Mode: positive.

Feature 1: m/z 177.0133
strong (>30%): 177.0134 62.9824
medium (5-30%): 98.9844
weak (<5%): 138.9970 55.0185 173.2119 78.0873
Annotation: Reads as inorganic or metal-containing ion. It comes off at 4.2 min.

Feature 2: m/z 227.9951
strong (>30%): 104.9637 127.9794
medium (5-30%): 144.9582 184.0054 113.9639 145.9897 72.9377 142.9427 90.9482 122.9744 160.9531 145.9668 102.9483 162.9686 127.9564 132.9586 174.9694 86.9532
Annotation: Reads as inorganic or metal-containing ion. It comes off at 4.2 min.

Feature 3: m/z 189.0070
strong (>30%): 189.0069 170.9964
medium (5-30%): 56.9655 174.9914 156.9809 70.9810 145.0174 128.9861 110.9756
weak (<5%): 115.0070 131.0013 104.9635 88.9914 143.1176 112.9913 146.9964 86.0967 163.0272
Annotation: Likely calcium adduct ion: CaC5H9O5+. It comes off at 4.1 min.

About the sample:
Source: Caenorhabditis elegans
Mass spectrometer: Q Exactive HF
Run details: material: worm body (endo-metabolome); method: MS2 acquisition: top5; genotype: wild type (N2)
Project: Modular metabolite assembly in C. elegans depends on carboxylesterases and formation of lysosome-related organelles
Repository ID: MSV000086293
